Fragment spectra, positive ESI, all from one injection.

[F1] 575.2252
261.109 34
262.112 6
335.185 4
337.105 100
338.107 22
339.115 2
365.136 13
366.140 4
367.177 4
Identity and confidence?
Tentative composition C31H36NaO9+. Eluted at 268 s.

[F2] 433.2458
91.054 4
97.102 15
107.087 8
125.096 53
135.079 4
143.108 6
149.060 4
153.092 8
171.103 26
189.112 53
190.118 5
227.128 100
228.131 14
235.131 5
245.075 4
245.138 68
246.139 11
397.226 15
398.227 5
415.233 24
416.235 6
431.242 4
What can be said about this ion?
Likely magnesium adduct ion: MgC18H39N3O5S+. Eluted at 291 s.

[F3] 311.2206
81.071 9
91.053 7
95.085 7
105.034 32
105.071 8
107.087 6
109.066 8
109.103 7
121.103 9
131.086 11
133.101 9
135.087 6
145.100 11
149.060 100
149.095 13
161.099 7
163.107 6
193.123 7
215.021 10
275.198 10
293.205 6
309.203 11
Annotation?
Tentative composition C18H31O4+. Eluted at 312 s.

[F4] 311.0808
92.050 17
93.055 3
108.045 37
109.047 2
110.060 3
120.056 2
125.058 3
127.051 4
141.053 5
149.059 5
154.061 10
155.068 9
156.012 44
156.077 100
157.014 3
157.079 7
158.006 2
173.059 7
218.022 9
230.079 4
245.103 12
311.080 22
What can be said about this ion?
Assigned ions: 156.077 C6H10N3O2+, 156.012 C6H6NO2S+. Likely Sulfadimethoxine, COc1cc(NS(=O)(=O)c2ccc(N)cc2)nc(OC)n1 (C12H14N4O4S, [M+H]+). Class: Benzene and substituted derivatives. Eluted at 232 s.
Chance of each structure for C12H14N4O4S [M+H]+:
  Sulfadimethoxine, COc1cc(NS(=O)(=O)c2ccc(N)cc2)nc(OC)n1 79%
  sulphamoprine, COc1cc(OC)nc(NS(=O)(=O)c2ccc(N)cc2)n1 9%
  Sulfadoxine, COc1ncnc(NS(=O)(=O)c2ccc(N)cc2)c1OC 5%
  none of these 7%

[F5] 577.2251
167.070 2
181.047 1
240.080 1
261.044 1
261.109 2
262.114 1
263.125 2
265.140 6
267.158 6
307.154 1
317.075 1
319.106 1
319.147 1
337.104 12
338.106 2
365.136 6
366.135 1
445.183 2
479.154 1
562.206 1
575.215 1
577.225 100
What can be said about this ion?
Neutral losses: C5H8O4 to 445.183. Tentatively Ssioriside, COc1cc(CC(CO)C(COC2OCC(O)C(O)C2O)Cc2cc(OC)c(O)c(OC)c2)cc(OC)c1O or a related isomer (C27H38O12, [M+Na]+). This ion alone may not settle the call. Eluted at 210 s.

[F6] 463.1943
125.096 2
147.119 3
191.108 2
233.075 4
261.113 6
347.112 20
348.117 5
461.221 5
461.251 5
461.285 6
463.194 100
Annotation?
Tentative composition C22H32NaO9+. Eluted at 321 s.

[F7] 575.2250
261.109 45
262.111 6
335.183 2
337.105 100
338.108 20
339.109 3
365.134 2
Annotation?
Tentative composition C31H36NaO9+. Eluted at 275 s.

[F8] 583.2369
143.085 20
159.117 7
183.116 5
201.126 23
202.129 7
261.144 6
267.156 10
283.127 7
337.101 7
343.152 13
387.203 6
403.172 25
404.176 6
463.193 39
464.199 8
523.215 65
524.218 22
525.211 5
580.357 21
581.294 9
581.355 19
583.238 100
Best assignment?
Neutral losses: C2H4O2 to 523.215, C6H12O6 to 403.172. Likely formula C26H40O13 ([M+Na]+, ion C26H40NaO13+). Eluted at 303 s.

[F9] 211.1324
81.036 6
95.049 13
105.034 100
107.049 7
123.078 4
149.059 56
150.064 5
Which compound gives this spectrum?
Likely formula C12H18O3 ([M+H]+, ion C12H19O3+). Eluted at 298 s.

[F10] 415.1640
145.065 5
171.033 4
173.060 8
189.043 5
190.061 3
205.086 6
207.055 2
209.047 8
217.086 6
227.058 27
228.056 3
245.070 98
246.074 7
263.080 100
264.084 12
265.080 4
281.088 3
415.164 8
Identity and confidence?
Tentative composition C19H27O10+. Possibly formed in the source. Much of the strong signal is not assigned to this ion. Eluted at 214 s.

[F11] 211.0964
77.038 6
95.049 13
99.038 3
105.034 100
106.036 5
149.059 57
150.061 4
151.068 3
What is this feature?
Assigned ions: 149.059 C9H9O2+, 105.034 C7H5O+, 95.049 C6H7O+, 77.038 C6H5+. Likely 2-(2-Hydroxyethoxy)ethyl benzoate, O=C(OCCOCCO)c1ccccc1 (C11H14O4, [M+H]+). Class: Benzene and substituted derivatives. Eluted at 245 s.
Chance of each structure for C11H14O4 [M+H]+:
  2-(2-Hydroxyethoxy)ethyl benzoate, O=C(OCCOCCO)c1ccccc1 75%
  none of these 25%

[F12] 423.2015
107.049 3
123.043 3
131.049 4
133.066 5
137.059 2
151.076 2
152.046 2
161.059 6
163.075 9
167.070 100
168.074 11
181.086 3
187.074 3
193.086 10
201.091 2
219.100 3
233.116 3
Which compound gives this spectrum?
Fragment formulas: 193.086 C11H13O3+, 167.070 C9H11O3+, 163.075 C10H11O2+, 161.059 C10H9O2+, 133.066 C9H9O+. Tentatively 5,5'-Dimethoxysecoisolariciresinol, COc1cc(CC(CO)C(CO)Cc2cc(OC)c(O)c(OC)c2)cc(OC)c1O (C22H30O8, [M+H]+). Class: Dibenzylbutane lignans. Eluted at 209 s.
Chance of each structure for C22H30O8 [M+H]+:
  5,5'-Dimethoxysecoisolariciresinol, COc1cc(CC(CO)C(CO)Cc2cc(OC)c(O)c(OC)c2)cc(OC)c1O 55%
  COc1cc(CC(O)C(O)CC(O)CCc2cc(OC)c(O)c(OC)c2)ccc1O 4%
  none of these 41%

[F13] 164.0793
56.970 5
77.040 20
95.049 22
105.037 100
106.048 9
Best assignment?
Ion formula C10H11O2+; adduct and structure open. What was isolated is the M+1 isotope of that ion. Eluted at 268 s.

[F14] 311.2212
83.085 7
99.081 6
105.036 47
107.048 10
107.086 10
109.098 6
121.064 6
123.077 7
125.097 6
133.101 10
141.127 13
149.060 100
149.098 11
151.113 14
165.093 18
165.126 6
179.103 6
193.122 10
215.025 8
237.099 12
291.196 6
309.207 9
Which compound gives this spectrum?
Ion formula C18H31O4+; adduct and structure open. This scan alone may not settle the call. Eluted at 307 s.

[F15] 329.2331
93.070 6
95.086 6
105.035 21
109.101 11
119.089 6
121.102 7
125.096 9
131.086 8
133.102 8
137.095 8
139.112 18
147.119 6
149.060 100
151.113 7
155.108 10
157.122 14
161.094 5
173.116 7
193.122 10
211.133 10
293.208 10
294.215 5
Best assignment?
A weak lead: FA 18:2;O3, C18H32O5, [M+H]+. Eluted at 301 s.

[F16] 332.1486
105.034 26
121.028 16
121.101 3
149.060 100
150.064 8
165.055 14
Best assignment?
Likely Diethylene glycol dibenzoate, O=C(OCCOCCOC(=O)c1ccccc1)c1ccccc1 (C18H18O5, [M+NH4]+). Class: Benzene and substituted derivatives. This scan alone may not settle the call. Eluted at 311 s.
Chance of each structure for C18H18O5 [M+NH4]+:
  Diethylene glycol dibenzoate, O=C(OCCOCCOC(=O)c1ccccc1)c1ccccc1 85%
  none of these 15%

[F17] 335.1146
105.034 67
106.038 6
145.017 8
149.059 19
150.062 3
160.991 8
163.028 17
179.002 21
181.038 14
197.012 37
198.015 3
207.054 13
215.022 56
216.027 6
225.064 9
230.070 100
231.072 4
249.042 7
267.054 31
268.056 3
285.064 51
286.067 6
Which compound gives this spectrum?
Likely metal adduct ion. Eluted at 224 s.

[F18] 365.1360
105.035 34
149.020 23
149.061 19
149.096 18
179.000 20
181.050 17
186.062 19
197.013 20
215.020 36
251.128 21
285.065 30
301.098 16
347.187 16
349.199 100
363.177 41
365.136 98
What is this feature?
Tentative composition C20H22NaO5+. This scan alone may not settle the call. Eluted at 227 s.

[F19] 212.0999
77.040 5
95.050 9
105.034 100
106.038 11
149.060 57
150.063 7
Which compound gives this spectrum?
Likely 2-(2-Hydroxyethoxy)ethyl benzoate, O=C(OCCOCCO)c1ccccc1 (C11H14O4, [M+H]+). Class: Benzene and substituted derivatives. What was isolated is the M+1 isotope of that ion. Eluted at 224 s.

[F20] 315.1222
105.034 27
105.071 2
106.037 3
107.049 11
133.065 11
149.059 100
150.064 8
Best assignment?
Likely Diethylene glycol dibenzoate, O=C(OCCOCCOC(=O)c1ccccc1)c1ccccc1 (C18H18O5, [M+H]+). Class: Benzene and substituted derivatives. This scan alone may not settle the call. Eluted at 251 s.
Chance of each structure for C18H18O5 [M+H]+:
  Diethylene glycol dibenzoate, O=C(OCCOCCOC(=O)c1ccccc1)c1ccccc1 84%
  none of these 16%

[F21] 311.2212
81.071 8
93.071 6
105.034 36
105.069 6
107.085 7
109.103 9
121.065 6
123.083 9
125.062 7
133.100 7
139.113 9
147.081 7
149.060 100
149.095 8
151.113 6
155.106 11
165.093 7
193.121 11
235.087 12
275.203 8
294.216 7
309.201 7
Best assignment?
Likely formula C18H30O4 ([M+H]+, ion C18H31O4+). Eluted at 297 s.

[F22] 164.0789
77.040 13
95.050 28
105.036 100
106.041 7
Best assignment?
Ion formula C10H11O2+; adduct and structure open. What was isolated is the M+1 isotope of that ion. Eluted at 271 s.

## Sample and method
Organism or sample type: Homo sapiens
Instrument: maXis
Preparation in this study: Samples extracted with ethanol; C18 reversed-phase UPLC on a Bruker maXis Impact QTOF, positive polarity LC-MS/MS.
Material: skin swab
Clinical group: healthy late preterm infant
Method: C18 RP-UPLC maXis Impact positive mode
